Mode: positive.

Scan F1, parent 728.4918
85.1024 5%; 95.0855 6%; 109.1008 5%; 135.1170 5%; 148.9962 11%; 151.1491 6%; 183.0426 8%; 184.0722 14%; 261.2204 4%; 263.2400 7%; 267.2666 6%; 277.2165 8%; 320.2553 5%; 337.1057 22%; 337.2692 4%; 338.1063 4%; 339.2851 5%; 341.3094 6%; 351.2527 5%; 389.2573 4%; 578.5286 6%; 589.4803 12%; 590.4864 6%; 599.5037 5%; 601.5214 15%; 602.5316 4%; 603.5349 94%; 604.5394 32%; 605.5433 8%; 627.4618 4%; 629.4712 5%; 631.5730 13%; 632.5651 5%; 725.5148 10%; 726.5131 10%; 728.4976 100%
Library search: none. Formula: undetermined. By mass alone: 135.1170 C10H15+, 109.1008 C8H13+, 95.0855 C7H11+. RT = 9.8 min

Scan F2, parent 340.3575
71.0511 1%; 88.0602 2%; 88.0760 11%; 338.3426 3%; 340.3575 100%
C22H46NO+; most likely C22H45NO as [M+H]+. No structure assigned. RT = 10.0 min.
Possible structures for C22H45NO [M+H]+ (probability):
- 11% 4-octadecylmorpholine, CCCCCCCCCCCCCCCCCCN1CCOCC1
- 4% N-octadecylbutanamide, CCCCCCCCCCCCCCCCCCNC(=O)CCC
- 4% Docosanamide, CCCCCCCCCCCCCCCCCCCCCC(N)=O
- 81% none of these

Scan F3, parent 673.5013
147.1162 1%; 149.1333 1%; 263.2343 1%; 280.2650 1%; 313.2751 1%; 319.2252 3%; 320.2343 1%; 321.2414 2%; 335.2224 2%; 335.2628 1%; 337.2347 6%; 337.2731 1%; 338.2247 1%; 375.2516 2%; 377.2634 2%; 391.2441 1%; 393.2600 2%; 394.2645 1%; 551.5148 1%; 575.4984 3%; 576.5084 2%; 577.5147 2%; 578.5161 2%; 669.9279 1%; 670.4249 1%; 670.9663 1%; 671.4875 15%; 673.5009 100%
Tentative composition C39H70NaO7+. This scan alone may not settle the call. RT = 10.0 min

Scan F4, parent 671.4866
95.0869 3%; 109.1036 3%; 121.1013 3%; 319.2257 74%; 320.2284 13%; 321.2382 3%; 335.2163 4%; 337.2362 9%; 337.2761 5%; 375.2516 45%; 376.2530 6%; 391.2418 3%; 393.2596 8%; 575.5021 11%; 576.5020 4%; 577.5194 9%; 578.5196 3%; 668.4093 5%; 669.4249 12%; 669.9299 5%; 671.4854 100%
Tentative composition C39H68NaO7+. RT = 10.1 min

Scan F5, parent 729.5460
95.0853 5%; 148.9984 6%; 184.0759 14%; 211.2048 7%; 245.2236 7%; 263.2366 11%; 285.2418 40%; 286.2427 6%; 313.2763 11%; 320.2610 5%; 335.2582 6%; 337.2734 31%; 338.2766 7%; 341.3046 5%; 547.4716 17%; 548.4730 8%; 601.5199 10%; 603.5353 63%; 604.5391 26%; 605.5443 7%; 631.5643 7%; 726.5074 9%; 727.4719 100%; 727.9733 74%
Tentative composition C41H78O8P+. This scan alone may not settle the call. RT = 10.1 min

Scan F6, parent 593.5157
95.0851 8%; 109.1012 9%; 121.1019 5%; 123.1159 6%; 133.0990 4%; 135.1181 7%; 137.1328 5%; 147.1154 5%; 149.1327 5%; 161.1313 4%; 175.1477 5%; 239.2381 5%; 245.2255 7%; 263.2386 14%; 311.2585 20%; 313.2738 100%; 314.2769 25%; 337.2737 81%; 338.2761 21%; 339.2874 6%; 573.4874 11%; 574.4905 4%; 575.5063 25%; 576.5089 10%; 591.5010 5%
Tentative composition C37H69O5+. RT = 10.2 min

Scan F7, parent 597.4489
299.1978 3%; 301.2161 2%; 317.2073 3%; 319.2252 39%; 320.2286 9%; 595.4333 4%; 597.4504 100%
Tentative composition C36H62NaO5+. RT = 10.3 min

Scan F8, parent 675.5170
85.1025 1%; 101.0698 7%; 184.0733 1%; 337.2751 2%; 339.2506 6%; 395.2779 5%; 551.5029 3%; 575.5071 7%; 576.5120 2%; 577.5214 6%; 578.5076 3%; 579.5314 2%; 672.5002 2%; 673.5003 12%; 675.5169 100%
Tentative composition C39H72NaO7+. RT = 10.3 min

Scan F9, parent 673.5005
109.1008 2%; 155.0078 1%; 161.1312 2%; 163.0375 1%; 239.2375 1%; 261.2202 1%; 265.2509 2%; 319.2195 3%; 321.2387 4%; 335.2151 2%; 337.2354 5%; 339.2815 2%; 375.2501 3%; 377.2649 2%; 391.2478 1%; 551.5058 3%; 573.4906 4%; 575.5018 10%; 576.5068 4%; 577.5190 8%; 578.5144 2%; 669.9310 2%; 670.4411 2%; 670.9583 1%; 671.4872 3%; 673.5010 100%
Tentative composition C39H70NaO7+. RT = 10.4 min

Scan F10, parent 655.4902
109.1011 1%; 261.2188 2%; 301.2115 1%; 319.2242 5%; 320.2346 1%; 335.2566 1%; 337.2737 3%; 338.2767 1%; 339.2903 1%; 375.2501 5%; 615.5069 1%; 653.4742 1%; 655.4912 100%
C39H68NaO6+; most likely C39H68O6 as [M+Na]+. No structure assigned. RT = 10.5 min

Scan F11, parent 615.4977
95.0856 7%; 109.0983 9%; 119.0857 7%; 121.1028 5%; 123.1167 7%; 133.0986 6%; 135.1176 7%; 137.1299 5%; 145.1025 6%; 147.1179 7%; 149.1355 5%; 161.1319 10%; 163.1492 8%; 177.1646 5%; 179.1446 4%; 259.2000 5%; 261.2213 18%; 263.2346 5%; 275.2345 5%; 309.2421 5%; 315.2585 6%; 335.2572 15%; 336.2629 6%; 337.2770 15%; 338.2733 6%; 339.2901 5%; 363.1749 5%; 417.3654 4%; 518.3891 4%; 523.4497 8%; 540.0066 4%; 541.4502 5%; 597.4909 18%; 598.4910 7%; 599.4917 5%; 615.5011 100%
Tentative composition C39H67O5+. This scan alone may not settle the call. RT = 10.5 min

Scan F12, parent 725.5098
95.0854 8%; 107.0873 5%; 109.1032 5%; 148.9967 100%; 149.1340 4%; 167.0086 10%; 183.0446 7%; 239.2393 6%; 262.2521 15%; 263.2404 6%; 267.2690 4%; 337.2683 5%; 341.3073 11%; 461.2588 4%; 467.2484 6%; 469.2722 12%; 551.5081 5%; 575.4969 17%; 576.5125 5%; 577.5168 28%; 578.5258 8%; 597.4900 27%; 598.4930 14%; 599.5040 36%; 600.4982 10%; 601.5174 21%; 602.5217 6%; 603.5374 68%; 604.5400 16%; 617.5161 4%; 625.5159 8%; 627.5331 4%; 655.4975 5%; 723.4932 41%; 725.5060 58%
C39H75NaO8P+; most likely C39H75O8P as [M+Na]+. No structure assigned. RT = 10.5 min

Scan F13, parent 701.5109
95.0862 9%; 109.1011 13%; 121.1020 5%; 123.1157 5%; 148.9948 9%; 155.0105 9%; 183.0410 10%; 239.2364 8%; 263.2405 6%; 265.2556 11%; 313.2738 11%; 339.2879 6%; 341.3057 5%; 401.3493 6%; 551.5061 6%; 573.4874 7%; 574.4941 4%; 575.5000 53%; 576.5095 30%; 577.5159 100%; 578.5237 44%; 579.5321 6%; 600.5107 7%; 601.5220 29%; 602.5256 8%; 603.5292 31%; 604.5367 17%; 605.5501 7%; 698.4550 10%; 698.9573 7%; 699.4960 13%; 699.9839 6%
Ion formula C39H74O8P+; adduct and structure open. This scan alone may not settle the call. RT = 10.5 min

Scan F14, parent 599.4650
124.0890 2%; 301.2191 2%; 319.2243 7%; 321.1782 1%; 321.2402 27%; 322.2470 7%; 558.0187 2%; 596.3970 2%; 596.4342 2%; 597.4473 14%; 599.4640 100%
C36H64NaO5+; most likely C36H64O5 as [M+Na]+. No structure assigned. RT = 10.6 min

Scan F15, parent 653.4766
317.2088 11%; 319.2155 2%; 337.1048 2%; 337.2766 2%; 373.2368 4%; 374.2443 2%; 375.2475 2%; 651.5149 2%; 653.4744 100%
Tentative composition C39H66NaO6+. RT = 10.6 min

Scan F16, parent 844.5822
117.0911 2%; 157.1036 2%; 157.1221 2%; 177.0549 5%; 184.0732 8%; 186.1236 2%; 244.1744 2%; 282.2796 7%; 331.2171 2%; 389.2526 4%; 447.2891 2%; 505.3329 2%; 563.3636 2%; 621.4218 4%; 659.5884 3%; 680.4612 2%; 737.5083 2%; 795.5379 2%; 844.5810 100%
Tentative composition C47H84NNaO8P+. Another ion of the same compound would help confirm this. RT = 10.6 min

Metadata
Source given for the study: food metagenome
Acquired on: maXis
Method: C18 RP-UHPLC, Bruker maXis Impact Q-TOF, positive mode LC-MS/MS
Extract: ethanol
Material: food and beverage
Study: Global Foodomics dataset 3500
Tags: food
Repository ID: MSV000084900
